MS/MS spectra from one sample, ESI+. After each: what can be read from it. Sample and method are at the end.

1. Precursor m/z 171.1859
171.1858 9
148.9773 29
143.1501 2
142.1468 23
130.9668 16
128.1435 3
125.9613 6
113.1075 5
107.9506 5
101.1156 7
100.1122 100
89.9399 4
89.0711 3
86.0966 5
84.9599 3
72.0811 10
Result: C10H23N2+; most likely C10H22N2 as [M+H]+. No structure assigned. Retention time: 13 s.
Peak formulas, by exact mass: 72.0811: C4H10N+ loss of C6H13N | 86.0966: C5H12N+ loss of C5H11N | 100.1122: C6H14N+ loss of C4H9N | 113.1075: C6H13N2+ loss of C4H10 | 171.1858: C10H23N2+ precursor
Structure candidates for C10H22N2 [M+H]+, most likely first: N,N,N',N'-tetraethylethene-1,2-diamine, CCN(C=CN(CC)CC)CC: 0.15 | none of these: 0.85

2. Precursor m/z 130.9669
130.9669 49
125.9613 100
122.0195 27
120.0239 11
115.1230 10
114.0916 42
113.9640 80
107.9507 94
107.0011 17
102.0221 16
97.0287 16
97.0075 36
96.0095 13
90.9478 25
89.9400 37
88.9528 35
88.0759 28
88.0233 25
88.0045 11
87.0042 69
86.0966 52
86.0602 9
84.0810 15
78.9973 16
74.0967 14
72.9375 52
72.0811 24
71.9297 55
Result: Reads as iron adduct ion (FeC2H5NO2+). Retention time: 27 s.

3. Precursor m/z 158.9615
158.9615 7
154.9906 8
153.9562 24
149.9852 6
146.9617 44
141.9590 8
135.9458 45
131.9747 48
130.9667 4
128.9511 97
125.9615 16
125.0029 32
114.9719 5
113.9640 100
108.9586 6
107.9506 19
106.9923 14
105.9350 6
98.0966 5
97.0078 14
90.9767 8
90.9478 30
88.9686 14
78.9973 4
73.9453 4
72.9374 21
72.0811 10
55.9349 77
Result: Reads as inorganic or metal-containing ion. Retention time: 24 s.

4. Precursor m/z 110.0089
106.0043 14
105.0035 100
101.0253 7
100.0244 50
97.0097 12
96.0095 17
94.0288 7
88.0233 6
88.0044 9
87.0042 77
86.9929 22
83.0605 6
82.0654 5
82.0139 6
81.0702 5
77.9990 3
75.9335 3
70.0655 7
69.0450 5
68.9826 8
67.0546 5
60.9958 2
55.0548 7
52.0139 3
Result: Reads as magnesium adduct ion (MgC3H4NO2+). Retention time: 16 s.

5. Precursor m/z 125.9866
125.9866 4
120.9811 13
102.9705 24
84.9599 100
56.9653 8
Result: Reads as calcium adduct ion (CaC3H4NO2+). Retention time: 7 s.

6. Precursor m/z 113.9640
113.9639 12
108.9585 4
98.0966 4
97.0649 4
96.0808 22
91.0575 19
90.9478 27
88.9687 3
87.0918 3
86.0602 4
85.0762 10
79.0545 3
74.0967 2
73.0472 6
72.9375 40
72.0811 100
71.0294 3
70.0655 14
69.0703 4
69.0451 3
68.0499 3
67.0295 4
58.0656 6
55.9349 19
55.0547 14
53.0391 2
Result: Reads as iron adduct ion (FeC2H4NO+). A better scan would help confirm this. Retention time: 15 s.

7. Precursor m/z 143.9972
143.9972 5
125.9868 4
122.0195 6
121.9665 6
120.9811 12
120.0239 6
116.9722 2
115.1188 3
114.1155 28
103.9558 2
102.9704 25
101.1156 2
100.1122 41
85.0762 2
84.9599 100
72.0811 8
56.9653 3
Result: Reads as inorganic or metal-containing ion. A better scan would help confirm this. Retention time: 22 s.

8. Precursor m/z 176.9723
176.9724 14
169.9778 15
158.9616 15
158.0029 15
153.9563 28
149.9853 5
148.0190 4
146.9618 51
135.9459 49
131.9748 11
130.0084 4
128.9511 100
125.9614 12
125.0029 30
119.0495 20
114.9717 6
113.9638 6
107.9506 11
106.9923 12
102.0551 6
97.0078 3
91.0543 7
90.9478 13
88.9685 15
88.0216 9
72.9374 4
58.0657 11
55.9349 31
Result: Reads as inorganic or metal-containing ion. Retention time: 17 s.

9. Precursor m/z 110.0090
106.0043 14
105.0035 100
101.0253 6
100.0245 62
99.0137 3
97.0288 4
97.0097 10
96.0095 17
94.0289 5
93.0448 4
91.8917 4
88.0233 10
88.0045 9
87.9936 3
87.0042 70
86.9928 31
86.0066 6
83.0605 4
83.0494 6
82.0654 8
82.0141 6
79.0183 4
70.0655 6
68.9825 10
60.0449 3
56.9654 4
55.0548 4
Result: Reads as magnesium adduct ion (MgC3H4NO2+). Retention time: 27 s.

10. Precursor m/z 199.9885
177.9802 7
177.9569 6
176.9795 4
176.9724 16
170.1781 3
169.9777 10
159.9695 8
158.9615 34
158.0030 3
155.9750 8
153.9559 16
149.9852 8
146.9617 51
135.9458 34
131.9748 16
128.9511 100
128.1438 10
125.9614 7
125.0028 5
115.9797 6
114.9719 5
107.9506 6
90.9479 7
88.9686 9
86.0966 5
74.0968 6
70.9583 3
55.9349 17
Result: Reads as inorganic or metal-containing ion. Retention time: 17 s.

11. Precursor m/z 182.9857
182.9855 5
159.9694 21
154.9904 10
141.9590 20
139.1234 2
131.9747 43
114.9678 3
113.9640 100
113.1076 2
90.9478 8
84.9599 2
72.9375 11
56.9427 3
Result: Reads as inorganic or metal-containing ion. Retention time: 14 s.

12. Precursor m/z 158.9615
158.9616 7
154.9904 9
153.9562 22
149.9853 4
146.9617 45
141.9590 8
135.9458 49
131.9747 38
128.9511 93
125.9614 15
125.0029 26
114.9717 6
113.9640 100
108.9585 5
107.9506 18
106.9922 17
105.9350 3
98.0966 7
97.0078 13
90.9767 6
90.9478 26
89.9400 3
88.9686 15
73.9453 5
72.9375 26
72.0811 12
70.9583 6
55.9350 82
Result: Reads as inorganic or metal-containing ion. Retention time: 14 s.

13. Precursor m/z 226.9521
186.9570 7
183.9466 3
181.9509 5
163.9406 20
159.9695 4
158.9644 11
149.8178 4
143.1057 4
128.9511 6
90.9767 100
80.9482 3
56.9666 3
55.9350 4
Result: Reads as inorganic or metal-containing ion. Retention time: 7 s.

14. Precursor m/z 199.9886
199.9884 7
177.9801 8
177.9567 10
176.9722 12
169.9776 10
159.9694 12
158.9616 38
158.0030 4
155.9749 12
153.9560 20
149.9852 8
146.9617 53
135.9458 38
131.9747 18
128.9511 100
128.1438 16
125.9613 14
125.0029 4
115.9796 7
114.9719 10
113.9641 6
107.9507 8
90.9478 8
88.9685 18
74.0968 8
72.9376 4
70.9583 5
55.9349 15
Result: Reads as inorganic or metal-containing ion. Retention time: 27 s.

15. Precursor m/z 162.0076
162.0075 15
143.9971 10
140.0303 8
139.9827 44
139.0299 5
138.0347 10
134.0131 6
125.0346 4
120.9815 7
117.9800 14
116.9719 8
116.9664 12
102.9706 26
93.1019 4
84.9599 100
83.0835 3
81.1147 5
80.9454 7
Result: Reads as inorganic or metal-containing ion. Retention time: 26 s.

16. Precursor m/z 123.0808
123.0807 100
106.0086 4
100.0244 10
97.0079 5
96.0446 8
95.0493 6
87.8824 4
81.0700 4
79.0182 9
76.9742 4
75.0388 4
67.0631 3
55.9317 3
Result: C8H11O+; most likely C8H10O as [M+H]+. No structure assigned. Retention time: 12 s.

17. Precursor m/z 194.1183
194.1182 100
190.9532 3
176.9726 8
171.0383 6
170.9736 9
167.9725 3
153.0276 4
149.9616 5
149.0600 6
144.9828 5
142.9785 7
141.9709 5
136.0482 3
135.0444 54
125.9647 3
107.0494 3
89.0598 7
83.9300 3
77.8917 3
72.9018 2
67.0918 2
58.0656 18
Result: C11H16NO2+; most likely C11H15NO2 as [M+H]+. No structure assigned. Retention time: 13 s.
Peak formulas, by exact mass: 58.0656: C3H8N+ loss of C8H8O2 | 107.0494: C7H7O+ loss of C4H9NO | 135.0444: C8H7O2+ loss of C3H9N | 149.0600: C9H9O2+ loss of C2H7N | 194.1182: C11H16NO2+ precursor
Structure candidates for C11H15NO2 [M+H]+, most likely first: Butyl 4-aminobenzoate, CCCCOC(=O)c1ccc(N)cc1: 0.11 | 1,3-Benzodioxolylbutanamine, CCC(N)Cc1ccc2c(c1)OCO2: 0.03 | none of these: 0.86

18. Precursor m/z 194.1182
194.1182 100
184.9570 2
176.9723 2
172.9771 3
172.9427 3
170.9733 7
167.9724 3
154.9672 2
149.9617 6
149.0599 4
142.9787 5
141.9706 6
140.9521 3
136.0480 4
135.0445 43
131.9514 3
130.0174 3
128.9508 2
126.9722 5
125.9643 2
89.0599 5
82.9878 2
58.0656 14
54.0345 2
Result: Ion formula probably C11H16NO2+. Retention time: 24 s.
Peak formulas, by exact mass: 54.0345: C3H4N+ loss of C8H12O2 | 58.0656: C3H8N+ loss of C8H8O2 | 135.0445: C8H7O2+ loss of C3H9N | 149.0599: C9H9O2+ loss of C2H7N | 194.1182: C11H16NO2+ precursor
Structure candidates for C11H16NO2 [M]+, most likely first: (3-carboxyphenyl)methyl-trimethylazanium, C[N+](C)(C)Cc1cccc(C(=O)O)c1: 0.47 | (4-carboxyphenyl)methyl-trimethylazanium, C[N+](C)(C)Cc1ccc(C(=O)O)cc1: 0.05 | none of these: 0.48

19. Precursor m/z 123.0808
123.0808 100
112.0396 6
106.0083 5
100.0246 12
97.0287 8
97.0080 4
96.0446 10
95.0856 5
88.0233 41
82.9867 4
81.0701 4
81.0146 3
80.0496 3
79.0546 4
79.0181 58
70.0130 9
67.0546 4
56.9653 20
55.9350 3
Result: C8H11O+; most likely C8H10O as [M+H]+. No structure assigned. Retention time: 23 s.

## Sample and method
Mass spectrometer: Q Exactive
Sample metadata: run type: blank
Project: Nicotine Feeding Response Metabolomics
Accession: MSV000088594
